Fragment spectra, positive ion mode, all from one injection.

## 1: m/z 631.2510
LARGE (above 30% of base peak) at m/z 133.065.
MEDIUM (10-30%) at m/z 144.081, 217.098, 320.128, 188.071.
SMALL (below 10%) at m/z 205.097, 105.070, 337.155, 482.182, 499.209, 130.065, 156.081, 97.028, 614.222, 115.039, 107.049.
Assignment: Low-mass fragments fit 144.081 C10H10N+, 105.070 C8H9+. Ranked ion formulas (unconfirmed): C31H39N2O12+ 0.33; C32H43N2O7S2+ 0.10. RT = 2.3 min

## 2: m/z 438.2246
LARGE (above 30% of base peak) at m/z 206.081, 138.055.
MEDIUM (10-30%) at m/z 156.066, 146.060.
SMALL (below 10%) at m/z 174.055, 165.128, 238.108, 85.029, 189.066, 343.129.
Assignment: Low-mass fragments fit 165.128 C11H17O+, 156.066 C7H10NO3+, 138.055 C7H8NO2+. Ranked ion formulas (unconfirmed): C21H32N3O7+ 0.16. RT = 2.4 min

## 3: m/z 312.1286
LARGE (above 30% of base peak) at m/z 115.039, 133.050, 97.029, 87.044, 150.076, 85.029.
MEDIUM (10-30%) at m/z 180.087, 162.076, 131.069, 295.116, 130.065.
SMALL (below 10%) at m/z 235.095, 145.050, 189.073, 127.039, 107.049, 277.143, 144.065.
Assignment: Losses from the precursor: C5H8O4 to 180.087, C6H10O5 to 150.076. Low-mass fragments fit 162.076 C6H12NO4+, 150.076 C5H12NO4+, 145.050 C6H9O4+, 133.050 C5H9O4+, 115.039 C5H7O3+, 97.029 C5H5O2+, 87.044 C4H7O2+, 85.029 C4H5O2+. RT = 2.4 min

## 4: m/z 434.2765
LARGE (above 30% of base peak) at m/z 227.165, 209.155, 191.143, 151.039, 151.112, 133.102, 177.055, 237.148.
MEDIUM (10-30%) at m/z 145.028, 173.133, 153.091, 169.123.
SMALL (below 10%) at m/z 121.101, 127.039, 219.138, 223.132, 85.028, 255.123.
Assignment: Likely formula C21H36O8 ([M+NH4]+, ion C21H40NO8+). A better scan would help confirm this. Estimated probability 0.87. RT = 2.4 min.
Assigned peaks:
85.028 C4H5O2+
121.101 C9H13+
127.039 C6H7O3+
133.102 C10H13+
145.028 C9H5O2+
151.039 C8H7O3+
151.112 C10H15O+
153.091 C9H13O2+
169.123 C10H17O2+
173.133 C13H17+
177.055 C10H9O3+
191.143 C13H19O+
209.155 C13H21O2+
219.138 C14H19O2+
223.132 C13H19O3+
227.165 C13H23O3+
237.148 C14H21O3+

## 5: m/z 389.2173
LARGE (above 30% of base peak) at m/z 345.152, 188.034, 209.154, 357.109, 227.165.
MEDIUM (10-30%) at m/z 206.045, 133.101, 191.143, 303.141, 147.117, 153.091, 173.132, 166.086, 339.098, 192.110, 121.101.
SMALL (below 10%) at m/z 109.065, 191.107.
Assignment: Likely formula C19H32O8 ([M+H]+, ion C19H33O8+). RT = 2.4 min

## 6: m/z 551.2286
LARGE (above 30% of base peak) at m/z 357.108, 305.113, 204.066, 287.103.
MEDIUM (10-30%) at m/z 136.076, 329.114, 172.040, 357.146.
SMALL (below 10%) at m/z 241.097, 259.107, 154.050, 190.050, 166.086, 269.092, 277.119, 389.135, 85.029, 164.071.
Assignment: Low-mass fragments fit 166.086 C9H12NO2+, 154.050 C7H8NO3+, 136.076 C8H10NO+. Often a marker: 136.076 (tyrosine immonium); isomers are possible. RT = 2.6 min

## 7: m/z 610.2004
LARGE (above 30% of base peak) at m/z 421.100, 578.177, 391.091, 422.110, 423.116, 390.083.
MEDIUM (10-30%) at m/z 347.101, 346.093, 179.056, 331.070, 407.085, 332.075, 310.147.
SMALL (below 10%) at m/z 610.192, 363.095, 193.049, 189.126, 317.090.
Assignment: Ion formula probably C28H33N3NaO11+. This ion alone may not settle the call. Estimated probability 0.85. RT = 2.7 min.
Assigned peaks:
179.056 C6H11O6+
193.049 C10H9O4+
310.147 C22H18N2+•
317.090 C17H14N2NaO3+
331.070 C17H12N2NaO4+
332.075 C14H15NNaO7+
346.093 C17H16NO7+
347.101 C18H16N2NaO4+
363.095 C18H16N2NaO5+
390.083 C18H16NO9+
391.091 C19H16N2NaO6+
407.085 C19H16N2NaO7+
421.100 C20H18N2NaO7+
423.116 C20H20N2NaO7+
578.177 C27H29N3NaO10+

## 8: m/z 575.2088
LARGE (above 30% of base peak) at m/z 575.210.
MEDIUM (10-30%) at m/z 203.052, 216.076.
SMALL (below 10%) at m/z 185.042, 201.037, 163.039, 177.055, 113.021, 185.057, 202.061, 374.193, 458.918, 119.977, 572.471, 365.133, 101.974, 232.163, 111.006.
Assignment: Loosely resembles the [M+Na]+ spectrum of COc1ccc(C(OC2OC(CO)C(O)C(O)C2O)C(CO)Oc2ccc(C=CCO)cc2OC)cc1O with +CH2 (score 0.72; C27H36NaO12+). RT = 2.8 min

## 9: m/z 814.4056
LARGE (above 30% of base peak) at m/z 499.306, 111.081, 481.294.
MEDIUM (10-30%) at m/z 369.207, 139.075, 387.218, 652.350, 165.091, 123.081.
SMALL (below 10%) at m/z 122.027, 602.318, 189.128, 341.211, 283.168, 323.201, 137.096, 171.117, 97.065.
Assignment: Low-mass fragments fit 165.091 C10H13O2+, 123.081 C8H11O+, 111.081 C7H11O+. RT = 2.9 min

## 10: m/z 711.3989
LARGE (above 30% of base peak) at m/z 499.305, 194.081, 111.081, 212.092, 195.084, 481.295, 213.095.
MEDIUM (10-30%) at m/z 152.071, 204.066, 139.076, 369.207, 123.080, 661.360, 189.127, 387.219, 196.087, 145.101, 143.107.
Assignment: Low-mass fragments fit 152.071 C8H10NO2+, 145.101 C11H13+, 143.107 C8H15O2+, 139.076 C8H11O2+, 123.080 C8H11O+, 111.081 C7H11O+. RT = 3.3 min

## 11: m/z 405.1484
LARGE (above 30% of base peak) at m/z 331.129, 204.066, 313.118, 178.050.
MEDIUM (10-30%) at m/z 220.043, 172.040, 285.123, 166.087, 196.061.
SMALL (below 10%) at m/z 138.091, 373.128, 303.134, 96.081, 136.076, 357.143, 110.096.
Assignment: Ranked ion formulas (unconfirmed): C20H25N2O5S+ 0.87. If right, neutral C20H24N2O5S, [M+H]+. Assuming C20H25N2O5S+: fragments: 331.129 C17H19N2O5+, 313.118 C17H17N2O4+, 303.134 C16H19N2O4+, 285.123 C16H17N2O3+, 220.043 C11H10NO2S+, 204.066 C11H10NO3+, 196.061 C9H10NO4+, 178.050 C9H8NO3+, 172.040 C10H6NO2+, 166.087 C9H12NO2+, 138.091 C8H12NO+. RT = 3.3 min

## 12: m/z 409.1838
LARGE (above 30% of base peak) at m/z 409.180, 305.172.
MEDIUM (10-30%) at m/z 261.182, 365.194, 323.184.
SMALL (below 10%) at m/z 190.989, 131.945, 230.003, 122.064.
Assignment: Losses from the precursor: CO2 to 365.194, C3H2O3 to 323.184. Ranked ion formulas (unconfirmed): C19H30NaO8+ 0.55. If right, neutral C19H30O8, [M+Na]+. Assuming C19H30NaO8+: fragment formulas: 365.194 C18H30NaO6+, 323.184 C16H28NaO5+, 305.172 C16H26NaO4+, 261.182 C15H26NaO2+. RT = 3.3 min

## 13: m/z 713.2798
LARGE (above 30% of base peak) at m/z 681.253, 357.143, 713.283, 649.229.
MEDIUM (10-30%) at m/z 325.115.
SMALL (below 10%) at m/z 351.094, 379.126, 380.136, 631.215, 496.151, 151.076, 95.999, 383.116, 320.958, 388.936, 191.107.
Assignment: The ion at 357.143 would be the monomer if this is a proton-bound dimer. Losses from the precursor: CH4O to 681.253. Low-mass fragments fit 151.076 C9H11O2+. RT = 3.4 min

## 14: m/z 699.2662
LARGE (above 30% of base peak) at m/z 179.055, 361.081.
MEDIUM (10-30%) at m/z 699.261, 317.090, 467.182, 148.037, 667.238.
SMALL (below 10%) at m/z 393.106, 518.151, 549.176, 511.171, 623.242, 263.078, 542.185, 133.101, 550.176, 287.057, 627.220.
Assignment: Ion formula probably C35H40N4NaO10+. This ion alone may not settle the call. Estimated probability 0.85. RT = 3.6 min.
Assigned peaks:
133.101 C10H13+
148.037 C6H7NNaO2+
179.055 C6H11O6+
263.078 C11H11N4O4+
317.090 C17H14N2NaO3+
361.081 C18H14N2NaO5+
393.106 C19H18N2NaO6+
467.182 C25H27N2O7+
511.171 C26H27N2O9+
667.238 C34H36N4NaO9+
699.261 C35H40N4NaO10+ precursor

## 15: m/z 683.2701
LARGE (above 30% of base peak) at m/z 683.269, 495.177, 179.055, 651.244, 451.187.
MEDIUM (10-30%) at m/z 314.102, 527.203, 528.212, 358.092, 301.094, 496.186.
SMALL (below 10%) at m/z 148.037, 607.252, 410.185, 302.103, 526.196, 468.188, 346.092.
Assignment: Likely formula C35H40N4O9 ([M+Na]+, ion C35H40N4NaO9+). Class: Tetrapyrroles and derivatives. This ion alone may not settle the call. Estimated probability 0.86. RT = 3.6 min.
Assigned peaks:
148.037 C6H7NNaO2+
179.055 C6H11O6+
301.094 C14H13N4O4+
302.103 C16H16NO5+
314.102 C17H16NO5+
346.092 C17H16NO7+
358.092 C18H16NO7+
410.185 C24H25N3NaO2+
468.188 C23H29N2NaO7+•
526.196 C28H29N3NaO6+
607.252 C33H36N4NaO6+
651.244 C34H36N4NaO8+
683.269 C35H40N4NaO9+ precursor

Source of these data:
Organism or sample type: Cucumis melo
Mass spectrometer: Q Exactive
Study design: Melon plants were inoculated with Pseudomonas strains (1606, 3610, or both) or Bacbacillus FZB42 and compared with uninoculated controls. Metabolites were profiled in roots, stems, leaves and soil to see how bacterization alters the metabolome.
Material: leaf 5
Treatment: Bacillus FZB42
Study: bacterized plants
Keywords: Bacterized plants
